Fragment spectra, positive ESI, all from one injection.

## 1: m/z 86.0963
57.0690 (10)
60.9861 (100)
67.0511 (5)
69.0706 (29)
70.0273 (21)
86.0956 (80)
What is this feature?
Precursor loses NH3 to 69.0706. Ion formula probably C5H12N+. Some main peaks are unassigned, so the spectrum may be mixed. Observed at 183 s.

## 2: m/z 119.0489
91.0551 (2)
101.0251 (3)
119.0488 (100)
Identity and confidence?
The ion is C8H7O+. Possibly formed in the source. Observed at 155 s.

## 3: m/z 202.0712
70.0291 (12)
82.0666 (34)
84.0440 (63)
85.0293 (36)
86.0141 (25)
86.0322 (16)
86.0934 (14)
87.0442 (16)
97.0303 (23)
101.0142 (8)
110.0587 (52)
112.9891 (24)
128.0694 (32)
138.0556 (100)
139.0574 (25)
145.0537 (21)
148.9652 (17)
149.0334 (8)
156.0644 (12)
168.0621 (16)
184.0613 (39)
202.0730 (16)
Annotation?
Precursor loses CH2O2 to 156.0644, CH2O2 + H2O to 138.0556, C2H2O3 to 128.0694, C5H8O4 to 70.0291. Ion formula probably C8H12NO5+. This spectrum alone may not be enough to confirm it. Observed at 215 s.

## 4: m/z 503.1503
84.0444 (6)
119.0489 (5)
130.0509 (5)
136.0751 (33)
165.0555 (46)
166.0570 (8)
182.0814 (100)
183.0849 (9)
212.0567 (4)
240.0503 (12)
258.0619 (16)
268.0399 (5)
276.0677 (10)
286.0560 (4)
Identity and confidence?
Ion formula probably C20H27N2O13+. Confidence 0.58. Observed at 155 s.
Chance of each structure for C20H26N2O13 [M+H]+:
- O=C(O)CCC(NC(=O)C(O)C(O)C(O)C(O)C(=O)O)C(=O)NC(Cc1ccc(O)cc1)C(=O)O (in silico) (0.13)
- something else (0.87)

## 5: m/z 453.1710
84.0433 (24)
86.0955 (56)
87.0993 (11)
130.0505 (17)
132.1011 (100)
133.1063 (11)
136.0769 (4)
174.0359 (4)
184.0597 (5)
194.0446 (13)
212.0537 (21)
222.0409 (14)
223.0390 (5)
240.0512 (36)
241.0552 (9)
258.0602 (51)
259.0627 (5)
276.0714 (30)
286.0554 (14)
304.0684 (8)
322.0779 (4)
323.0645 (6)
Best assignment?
Ion formula probably C17H29N2O12+. Confidence 0.70. Observed at 157 s.

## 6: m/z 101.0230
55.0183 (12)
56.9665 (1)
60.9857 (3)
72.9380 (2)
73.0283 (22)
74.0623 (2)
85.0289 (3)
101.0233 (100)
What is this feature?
Precursor loses CO to 73.0283, CH2O2 to 55.0183. The ion is C4H5O3+. This scan alone may not settle the call. Confidence 0.95. Observed at 150 s.
Chance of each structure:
- Succinic acid, O=C(O)CCC(=O)O as [M+H-H2O]+ (0.30)
- Succinic anhydride, O=C1CCC(=O)O1 as [M+H]+ (0.05)
- something else (0.65)

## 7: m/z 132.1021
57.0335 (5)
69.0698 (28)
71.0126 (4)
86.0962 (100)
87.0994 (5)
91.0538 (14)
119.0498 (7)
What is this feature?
Precursor loses CH2O2 to 86.0962. Ion C6H14NO2+, likely [M+H]+ of C6H13NO2; structure open. Likely class: Carboxylic acids and derivatives. This scan alone may not settle the call. Confidence 0.92. Observed at 152 s.
Chance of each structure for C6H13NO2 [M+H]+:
- Leucine, CC(C)CC(N)C(=O)O (0.25)
- Isoleucine, CCC(C)C(N)C(=O)O (0.06)
- Norleucine, CCCCC(N)C(=O)O (0.03)
- something else (0.66)

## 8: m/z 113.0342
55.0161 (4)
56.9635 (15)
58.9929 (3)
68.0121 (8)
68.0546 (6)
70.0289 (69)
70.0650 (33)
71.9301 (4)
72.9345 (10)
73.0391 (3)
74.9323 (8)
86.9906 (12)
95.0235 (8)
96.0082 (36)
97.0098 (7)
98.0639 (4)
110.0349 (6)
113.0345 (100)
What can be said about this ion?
Precursor loses NH3 to 96.0082, H2O to 95.0235, HNCO to 70.0289, CH3NO to 68.0121. Low-mass fragments fit 96.0082 C4H2NO2+, 95.0235 C4H3N2O+, 70.0289 C3H4NO+, 68.0121 C3H2NO+. Formula: undetermined. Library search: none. Observed at 148 s.

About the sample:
Organism listed for the study: Homo sapiens
Mass spectrometer: 6545 Q-TOF LC/MS
Preparation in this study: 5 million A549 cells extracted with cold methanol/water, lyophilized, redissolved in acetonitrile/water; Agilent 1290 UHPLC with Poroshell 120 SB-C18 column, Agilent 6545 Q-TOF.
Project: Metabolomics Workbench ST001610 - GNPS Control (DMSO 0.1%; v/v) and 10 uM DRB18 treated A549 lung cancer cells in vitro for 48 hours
